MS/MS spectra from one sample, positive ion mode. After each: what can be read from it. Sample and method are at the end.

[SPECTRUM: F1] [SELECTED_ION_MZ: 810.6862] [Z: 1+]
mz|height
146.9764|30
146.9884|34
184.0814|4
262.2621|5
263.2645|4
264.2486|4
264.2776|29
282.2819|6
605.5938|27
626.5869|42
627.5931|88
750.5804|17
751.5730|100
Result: Best ion formula, uncertain: C48H92NO8+. Some main peaks are unassigned, so the spectrum may be mixed. It comes off at 23.6 min.

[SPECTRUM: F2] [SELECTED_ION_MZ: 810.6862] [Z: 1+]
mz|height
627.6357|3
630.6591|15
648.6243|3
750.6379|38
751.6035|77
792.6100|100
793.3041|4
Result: Best ion formula, uncertain: C48H92NO8+. It comes off at 23.6 min.

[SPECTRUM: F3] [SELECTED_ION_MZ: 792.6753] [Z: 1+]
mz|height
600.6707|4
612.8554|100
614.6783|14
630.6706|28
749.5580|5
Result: The ion is C48H90NO7+. This scan alone may not settle the call. Some main peaks are unassigned, so the spectrum may be mixed. It comes off at 23.6 min.

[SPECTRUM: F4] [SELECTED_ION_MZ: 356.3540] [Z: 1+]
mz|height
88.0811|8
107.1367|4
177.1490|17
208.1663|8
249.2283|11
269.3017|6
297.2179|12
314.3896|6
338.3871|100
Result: The ion is C22H46NO2+. Some main peaks are unassigned, so the spectrum may be mixed. It comes off at 23.7 min.

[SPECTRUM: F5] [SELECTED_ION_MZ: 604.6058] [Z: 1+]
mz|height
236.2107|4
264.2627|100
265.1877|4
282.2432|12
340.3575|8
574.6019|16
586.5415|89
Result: The ion is C40H78NO2+. This scan alone may not settle the call. Some main peaks are unassigned, so the spectrum may be mixed. It comes off at 23.7 min.

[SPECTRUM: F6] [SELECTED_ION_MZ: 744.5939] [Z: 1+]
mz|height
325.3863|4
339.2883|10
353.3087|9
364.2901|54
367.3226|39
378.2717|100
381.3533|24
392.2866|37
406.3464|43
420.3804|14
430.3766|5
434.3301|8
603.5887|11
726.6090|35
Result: Best ion formula, uncertain: C42H83NO7P+. Class: Glycerophospholipids. (p = 0.81). It comes off at 23.8 min.

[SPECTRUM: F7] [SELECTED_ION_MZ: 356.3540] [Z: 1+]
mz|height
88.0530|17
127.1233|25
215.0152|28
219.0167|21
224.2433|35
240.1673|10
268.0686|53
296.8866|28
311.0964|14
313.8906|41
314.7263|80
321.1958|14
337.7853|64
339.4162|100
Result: The ion is C22H46NO2+. Some main peaks are unassigned, so the spectrum may be mixed. It comes off at 23.8 min.

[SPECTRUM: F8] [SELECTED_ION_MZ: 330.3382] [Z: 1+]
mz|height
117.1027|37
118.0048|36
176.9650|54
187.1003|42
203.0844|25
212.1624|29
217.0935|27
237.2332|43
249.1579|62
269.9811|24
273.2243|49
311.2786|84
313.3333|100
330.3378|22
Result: Best ion formula, uncertain: C20H44NO2+. Some main peaks are unassigned, so the spectrum may be mixed. It comes off at 23.9 min.

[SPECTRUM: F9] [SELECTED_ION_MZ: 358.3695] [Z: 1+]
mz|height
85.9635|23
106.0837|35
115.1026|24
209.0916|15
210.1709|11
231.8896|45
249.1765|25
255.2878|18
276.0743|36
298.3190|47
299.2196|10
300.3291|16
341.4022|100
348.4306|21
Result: Best ion formula, uncertain: C22H48NO2+. It comes off at 23.9 min.

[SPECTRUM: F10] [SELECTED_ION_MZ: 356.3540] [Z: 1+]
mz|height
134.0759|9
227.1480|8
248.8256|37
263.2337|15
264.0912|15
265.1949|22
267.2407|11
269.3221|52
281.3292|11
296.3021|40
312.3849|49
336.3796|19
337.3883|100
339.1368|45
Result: The ion is C22H46NO2+. Some main peaks are unassigned, so the spectrum may be mixed. It comes off at 24.0 min.

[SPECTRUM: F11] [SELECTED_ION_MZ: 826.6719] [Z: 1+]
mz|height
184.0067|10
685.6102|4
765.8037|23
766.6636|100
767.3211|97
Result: Best ion formula, uncertain: C48H93NO7P+. Some main peaks are unassigned, so the spectrum may be mixed. It comes off at 24.0 min.

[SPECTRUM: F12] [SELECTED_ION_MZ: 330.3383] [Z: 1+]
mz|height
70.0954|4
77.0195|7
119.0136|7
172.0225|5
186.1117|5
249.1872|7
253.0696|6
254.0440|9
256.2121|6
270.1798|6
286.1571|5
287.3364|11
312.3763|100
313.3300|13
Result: Best ion formula, uncertain: C20H44NO2+. Some main peaks are unassigned, so the spectrum may be mixed. It comes off at 24.1 min.

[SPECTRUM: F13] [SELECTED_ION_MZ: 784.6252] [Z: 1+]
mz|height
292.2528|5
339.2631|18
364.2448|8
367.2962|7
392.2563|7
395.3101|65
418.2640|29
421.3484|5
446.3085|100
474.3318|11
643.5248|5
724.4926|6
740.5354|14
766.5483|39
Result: Best ion formula, uncertain: C45H87NO7P+. This scan alone may not settle the call. It comes off at 24.1 min.

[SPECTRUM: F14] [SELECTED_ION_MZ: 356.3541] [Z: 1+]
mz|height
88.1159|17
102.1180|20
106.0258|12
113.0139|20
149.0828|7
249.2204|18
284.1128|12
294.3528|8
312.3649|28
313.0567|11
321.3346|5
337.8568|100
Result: The ion is C22H46NO2+. Some main peaks are unassigned, so the spectrum may be mixed. It comes off at 24.1 min.

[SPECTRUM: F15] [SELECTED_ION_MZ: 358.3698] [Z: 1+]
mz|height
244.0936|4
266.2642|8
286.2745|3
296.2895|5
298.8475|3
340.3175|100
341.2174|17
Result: The ion is C22H48NO2+. It comes off at 24.2 min.

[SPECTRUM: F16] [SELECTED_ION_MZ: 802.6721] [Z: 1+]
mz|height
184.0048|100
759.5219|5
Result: Best ion formula, uncertain: C46H93NO7P+. This scan alone may not settle the call. It comes off at 24.2 min.

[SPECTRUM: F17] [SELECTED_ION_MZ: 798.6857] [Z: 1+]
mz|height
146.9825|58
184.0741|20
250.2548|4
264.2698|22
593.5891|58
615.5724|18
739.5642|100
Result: Best ion formula, uncertain: C47H92NO8+. This scan alone may not settle the call. It comes off at 24.2 min.

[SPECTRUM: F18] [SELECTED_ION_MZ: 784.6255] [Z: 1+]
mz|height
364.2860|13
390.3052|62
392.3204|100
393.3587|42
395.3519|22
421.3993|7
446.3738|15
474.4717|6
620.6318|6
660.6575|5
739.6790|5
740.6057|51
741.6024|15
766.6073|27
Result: Best ion formula, uncertain: C45H87NO7P+. It comes off at 24.2 min.

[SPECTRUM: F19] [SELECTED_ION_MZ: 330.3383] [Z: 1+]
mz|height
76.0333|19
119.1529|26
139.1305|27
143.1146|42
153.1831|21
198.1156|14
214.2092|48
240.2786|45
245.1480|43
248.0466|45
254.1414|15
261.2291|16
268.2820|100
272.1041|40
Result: Best ion formula, uncertain: C20H44NO2+. Some main peaks are unassigned, so the spectrum may be mixed. It comes off at 24.2 min.

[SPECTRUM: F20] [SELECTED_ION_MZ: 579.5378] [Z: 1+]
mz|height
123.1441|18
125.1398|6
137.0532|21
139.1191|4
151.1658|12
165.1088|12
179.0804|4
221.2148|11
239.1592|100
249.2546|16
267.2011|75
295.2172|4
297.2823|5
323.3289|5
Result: The ion is C37H71O4+. This scan alone may not settle the call. Some main peaks are unassigned, so the spectrum may be mixed. It comes off at 24.4 min.

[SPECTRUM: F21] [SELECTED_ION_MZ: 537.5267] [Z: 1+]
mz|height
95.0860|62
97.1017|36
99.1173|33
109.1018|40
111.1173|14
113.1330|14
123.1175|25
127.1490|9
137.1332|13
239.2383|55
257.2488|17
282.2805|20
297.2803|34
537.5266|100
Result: Tentative formulas, best first: C35H69O3+, score 0.82. If right, neutral C35H68O3, [M+H]+. Small ions: 123.1175 C9H15+, 109.1018 C8H13+, 99.1173 C7H15+, 97.1017 C7H13+, 95.0860 C7H11+. It comes off at 24.4 min.

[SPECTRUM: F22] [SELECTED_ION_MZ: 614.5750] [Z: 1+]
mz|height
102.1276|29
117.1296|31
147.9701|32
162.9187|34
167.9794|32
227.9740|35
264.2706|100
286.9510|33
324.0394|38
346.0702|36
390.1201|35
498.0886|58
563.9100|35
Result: Best ion formula, uncertain: C37H76NO5+. It comes off at 24.4 min.

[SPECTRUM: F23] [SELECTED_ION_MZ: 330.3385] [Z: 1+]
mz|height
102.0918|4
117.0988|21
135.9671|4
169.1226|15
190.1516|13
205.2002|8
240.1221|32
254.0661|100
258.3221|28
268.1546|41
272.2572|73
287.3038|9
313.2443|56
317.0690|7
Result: Best ion formula, uncertain: C20H44NO2+. Some main peaks are unassigned, so the spectrum may be mixed. It comes off at 24.5 min.

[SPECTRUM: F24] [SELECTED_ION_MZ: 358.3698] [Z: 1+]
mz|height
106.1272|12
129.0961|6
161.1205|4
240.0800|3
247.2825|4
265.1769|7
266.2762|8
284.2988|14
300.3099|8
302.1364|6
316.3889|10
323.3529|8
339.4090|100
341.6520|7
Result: The ion is C22H48NO2+. This scan alone may not settle the call. It comes off at 24.5 min.

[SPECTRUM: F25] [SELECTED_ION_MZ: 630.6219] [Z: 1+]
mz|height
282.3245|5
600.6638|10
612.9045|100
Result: Likely inorganic or metal-containing ion. This scan alone may not settle the call. (p = 0.78). It comes off at 24.6 min.

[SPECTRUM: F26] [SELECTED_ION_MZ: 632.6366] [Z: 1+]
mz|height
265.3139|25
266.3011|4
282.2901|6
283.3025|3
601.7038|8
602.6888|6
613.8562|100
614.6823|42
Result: The ion is C42H82NO2+. This scan alone may not settle the call. Some main peaks are unassigned, so the spectrum may be mixed. It comes off at 24.6 min.

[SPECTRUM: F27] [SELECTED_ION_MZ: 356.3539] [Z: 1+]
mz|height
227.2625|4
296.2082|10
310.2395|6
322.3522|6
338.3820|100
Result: The ion is C22H46NO2+. Some main peaks are unassigned, so the spectrum may be mixed. It comes off at 24.6 min.

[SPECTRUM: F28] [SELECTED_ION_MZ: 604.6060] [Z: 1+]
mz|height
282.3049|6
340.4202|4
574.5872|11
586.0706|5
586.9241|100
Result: The ion is C40H78NO2+. This scan alone may not settle the call. Some main peaks are unassigned, so the spectrum may be mixed. It comes off at 24.7 min.

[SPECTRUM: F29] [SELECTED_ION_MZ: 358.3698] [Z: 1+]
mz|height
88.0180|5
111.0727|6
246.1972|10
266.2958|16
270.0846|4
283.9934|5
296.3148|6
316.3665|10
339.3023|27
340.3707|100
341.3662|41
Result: Best ion formula, uncertain: C22H48NO2+. Some main peaks are unassigned, so the spectrum may be mixed. It comes off at 24.7 min.

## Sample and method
Sample origin: Homo sapiens
Instrument: LTQ Orbitrap Velos
Study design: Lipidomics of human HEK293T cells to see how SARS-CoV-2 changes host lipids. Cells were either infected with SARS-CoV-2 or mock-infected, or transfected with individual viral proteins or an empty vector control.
Strain: HEK293T
Time: 48 h
Material: cells
Title: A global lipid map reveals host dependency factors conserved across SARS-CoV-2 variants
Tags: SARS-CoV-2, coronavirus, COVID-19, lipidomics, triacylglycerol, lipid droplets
